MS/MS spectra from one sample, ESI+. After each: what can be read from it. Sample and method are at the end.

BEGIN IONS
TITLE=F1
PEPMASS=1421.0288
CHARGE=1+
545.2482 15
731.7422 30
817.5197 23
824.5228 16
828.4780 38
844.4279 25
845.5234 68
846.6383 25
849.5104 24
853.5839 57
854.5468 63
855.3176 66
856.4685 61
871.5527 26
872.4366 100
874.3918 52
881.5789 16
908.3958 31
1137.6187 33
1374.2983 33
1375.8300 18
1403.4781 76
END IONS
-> Ion formula probably C77H148NO17P2+. A better scan would help confirm this. Much of the strong signal is not assigned to this ion. Retention time: 25.5 min.

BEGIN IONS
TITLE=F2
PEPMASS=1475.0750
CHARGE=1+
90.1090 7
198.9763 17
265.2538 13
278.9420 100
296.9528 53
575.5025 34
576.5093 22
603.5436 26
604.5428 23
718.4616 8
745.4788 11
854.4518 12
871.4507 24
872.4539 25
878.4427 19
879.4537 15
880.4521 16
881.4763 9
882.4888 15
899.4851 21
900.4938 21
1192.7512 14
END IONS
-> Ion formula probably C81H154NO17P2+. A better scan would help confirm this. Much of the strong signal is not assigned to this ion. Retention time: 25.9 min.

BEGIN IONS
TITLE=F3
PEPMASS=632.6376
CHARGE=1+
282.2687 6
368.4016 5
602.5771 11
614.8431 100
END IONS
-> Ion formula C42H82NO2+; adduct and structure open. A better scan would help confirm this. Much of the strong signal is not assigned to this ion. Retention time: 25.5 min.

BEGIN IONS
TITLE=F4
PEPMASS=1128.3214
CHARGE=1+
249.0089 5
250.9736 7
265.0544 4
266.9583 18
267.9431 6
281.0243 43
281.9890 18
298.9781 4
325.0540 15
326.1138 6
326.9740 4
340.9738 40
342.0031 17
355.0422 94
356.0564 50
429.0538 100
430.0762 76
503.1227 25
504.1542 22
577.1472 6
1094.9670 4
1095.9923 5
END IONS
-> Reads as siloxane background ion. A better scan would help confirm this. (p = 0.93). Retention time: 25.7 min.

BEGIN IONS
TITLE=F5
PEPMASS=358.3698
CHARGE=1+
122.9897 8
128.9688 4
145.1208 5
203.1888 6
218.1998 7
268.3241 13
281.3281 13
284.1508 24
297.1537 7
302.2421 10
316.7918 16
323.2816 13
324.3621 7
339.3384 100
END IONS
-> Ion formula probably C22H48NO2+. Retention time: 25.9 min.

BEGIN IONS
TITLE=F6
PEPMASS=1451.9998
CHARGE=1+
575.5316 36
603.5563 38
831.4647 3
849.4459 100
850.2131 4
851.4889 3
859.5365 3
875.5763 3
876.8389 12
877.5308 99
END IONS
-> Ion formula probably C79H146NaO17P2+. A better scan would help confirm this. Much of the strong signal is not assigned to this ion. Retention time: 25.5 min.

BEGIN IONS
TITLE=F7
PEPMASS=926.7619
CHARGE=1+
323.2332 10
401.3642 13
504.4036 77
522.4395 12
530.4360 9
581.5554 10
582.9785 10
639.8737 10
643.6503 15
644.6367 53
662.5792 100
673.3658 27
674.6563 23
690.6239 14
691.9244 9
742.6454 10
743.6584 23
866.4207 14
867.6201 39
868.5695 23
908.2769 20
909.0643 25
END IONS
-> Ion formula probably C54H105NO8P+. This ion alone may not settle the call. Retention time: 25.9 min.

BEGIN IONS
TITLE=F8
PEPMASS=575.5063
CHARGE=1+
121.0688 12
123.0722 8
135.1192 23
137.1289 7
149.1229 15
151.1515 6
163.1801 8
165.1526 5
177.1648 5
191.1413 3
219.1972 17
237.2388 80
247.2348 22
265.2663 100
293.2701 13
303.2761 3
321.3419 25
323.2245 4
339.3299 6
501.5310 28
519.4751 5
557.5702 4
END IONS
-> Ion formula probably C37H67O4+. A better scan would help confirm this. Much of the strong signal is not assigned to this ion. Retention time: 25.4 min.

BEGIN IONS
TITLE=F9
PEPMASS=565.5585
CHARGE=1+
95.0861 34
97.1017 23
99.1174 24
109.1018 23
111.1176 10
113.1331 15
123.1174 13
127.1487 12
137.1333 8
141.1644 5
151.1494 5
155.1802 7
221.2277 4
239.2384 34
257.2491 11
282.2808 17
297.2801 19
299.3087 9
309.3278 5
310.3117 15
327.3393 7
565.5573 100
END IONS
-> Candidate ion formulas, none certain: C37H73O3+ (78% of fragment height). The first would be C37H72O3 as [M+H]+. Under C37H73O3+: fragments: 297.2801 C19H37O2+, 257.2491 C16H33O2+, 239.2384 C16H31O+, 221.2277 C16H29+, 155.1802 C11H23+, 151.1494 C11H19+, 141.1644 C10H21+, 137.1333 C10H17+, 127.1487 C9H19+, 123.1174 C9H15+, 113.1331 C8H17+, 111.1176 C8H15+, 109.1018 C8H13+, 99.1174 C7H15+, 97.1017 C7H13+, 95.0861 C7H11+. Retention time: 25.4 min.

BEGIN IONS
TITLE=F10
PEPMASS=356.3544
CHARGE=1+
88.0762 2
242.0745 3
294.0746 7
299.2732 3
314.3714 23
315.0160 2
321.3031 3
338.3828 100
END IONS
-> Ion formula probably C22H46NO2+. Much of the strong signal is not assigned to this ion. Retention time: 25.5 min.

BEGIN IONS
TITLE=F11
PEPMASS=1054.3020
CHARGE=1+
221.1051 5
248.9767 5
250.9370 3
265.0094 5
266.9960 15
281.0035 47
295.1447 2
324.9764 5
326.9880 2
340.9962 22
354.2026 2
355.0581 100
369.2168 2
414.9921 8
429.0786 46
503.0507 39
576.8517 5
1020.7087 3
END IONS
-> Reads as siloxane background ion. A better scan would help confirm this. (p = 0.93). Retention time: 25.3 min.

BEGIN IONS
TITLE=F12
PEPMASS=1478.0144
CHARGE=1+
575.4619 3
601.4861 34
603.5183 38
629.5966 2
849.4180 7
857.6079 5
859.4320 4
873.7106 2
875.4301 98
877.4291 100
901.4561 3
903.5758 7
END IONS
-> Ion formula probably C81H148NaO17P2+. A better scan would help confirm this. Much of the strong signal is not assigned to this ion. Retention time: 25.6 min.

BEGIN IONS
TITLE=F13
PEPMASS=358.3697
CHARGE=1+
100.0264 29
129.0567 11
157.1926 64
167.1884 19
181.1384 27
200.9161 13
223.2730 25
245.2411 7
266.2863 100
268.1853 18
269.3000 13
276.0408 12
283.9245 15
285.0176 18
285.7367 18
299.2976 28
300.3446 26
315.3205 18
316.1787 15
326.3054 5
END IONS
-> Ion formula C22H48NO2+; adduct and structure open. Much of the strong signal is not assigned to this ion. Retention time: 25.6 min.

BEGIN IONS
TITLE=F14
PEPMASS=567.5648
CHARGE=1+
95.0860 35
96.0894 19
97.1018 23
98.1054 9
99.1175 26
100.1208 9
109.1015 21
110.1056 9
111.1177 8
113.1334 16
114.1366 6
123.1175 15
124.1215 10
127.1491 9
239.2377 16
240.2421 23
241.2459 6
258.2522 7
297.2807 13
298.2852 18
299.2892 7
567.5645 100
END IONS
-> Small ions: 127.1491 C9H19+, 123.1175 C9H15+, 113.1334 C8H17+, 111.1177 C8H15+, 109.1015 C8H13+, 99.1175 C7H15+, 97.1018 C7H13+, 95.0860 C7H11+. Candidate ion formulas, none certain: C39H71N2+ (45% of fragment height). Retention time: 25.3 min.

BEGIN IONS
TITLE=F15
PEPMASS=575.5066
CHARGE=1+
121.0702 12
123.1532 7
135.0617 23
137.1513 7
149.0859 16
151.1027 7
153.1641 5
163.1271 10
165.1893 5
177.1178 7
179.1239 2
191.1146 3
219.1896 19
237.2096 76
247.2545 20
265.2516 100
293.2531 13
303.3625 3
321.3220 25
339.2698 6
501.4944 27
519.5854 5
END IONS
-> Ion formula probably C37H67O4+. A better scan would help confirm this. Much of the strong signal is not assigned to this ion. Retention time: 25.6 min.

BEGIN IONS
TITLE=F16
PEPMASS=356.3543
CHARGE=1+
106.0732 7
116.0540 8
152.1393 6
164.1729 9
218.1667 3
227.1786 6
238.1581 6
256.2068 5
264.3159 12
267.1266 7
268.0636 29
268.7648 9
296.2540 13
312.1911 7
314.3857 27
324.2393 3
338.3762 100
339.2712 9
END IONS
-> Ion formula probably C22H46NO2+. Much of the strong signal is not assigned to this ion. Retention time: 25.3 min.

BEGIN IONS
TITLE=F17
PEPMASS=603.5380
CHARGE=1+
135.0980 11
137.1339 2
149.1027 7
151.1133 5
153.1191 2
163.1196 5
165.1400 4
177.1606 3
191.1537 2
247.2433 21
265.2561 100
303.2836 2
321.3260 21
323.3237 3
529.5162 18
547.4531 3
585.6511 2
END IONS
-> Ion formula probably C39H71O4+. Much of the strong signal is not assigned to this ion. Retention time: 25.9 min.

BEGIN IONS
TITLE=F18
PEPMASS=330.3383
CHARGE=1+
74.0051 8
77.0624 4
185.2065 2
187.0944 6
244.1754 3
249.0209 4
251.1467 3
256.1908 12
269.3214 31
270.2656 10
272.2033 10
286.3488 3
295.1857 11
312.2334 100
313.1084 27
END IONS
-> Ion formula C20H44NO2+; adduct and structure open. Much of the strong signal is not assigned to this ion. Retention time: 25.9 min.

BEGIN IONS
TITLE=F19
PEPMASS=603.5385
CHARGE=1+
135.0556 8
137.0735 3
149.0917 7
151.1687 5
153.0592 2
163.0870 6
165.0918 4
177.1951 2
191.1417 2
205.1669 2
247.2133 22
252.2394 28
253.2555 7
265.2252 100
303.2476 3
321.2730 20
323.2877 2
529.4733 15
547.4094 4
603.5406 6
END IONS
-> Ion formula C39H71O4+; adduct and structure open. A better scan would help confirm this. Much of the strong signal is not assigned to this ion. Retention time: 25.5 min.

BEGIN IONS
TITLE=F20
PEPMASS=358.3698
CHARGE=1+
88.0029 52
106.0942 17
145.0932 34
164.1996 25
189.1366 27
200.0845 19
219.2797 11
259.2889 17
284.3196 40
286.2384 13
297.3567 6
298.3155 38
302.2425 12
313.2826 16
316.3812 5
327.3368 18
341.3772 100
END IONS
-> Ion formula probably C22H48NO2+. Retention time: 25.4 min.

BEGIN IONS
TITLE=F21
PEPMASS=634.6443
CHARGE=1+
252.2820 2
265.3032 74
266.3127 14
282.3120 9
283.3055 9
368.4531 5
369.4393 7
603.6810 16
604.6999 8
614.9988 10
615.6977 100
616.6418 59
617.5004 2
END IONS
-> Ion formula probably C42H82NO2+. The selected precursor is its M+2 isotope peak. Retention time: 25.5 min.

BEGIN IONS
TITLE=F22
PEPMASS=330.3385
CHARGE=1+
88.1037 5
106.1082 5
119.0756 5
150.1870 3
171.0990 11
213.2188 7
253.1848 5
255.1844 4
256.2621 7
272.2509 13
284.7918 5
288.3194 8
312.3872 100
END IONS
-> Ion formula probably C20H44NO2+. Much of the strong signal is not assigned to this ion. Retention time: 25.6 min.

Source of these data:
Organism: Homo sapiens
Mass spectrometer: LTQ Orbitrap Velos
Study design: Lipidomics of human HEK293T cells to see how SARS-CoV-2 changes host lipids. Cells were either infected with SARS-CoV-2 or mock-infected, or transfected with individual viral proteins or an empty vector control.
Material: cells
Time: 48 h
Treatment: viral protein NSP4 plasmid
Strain: HEK293T
Data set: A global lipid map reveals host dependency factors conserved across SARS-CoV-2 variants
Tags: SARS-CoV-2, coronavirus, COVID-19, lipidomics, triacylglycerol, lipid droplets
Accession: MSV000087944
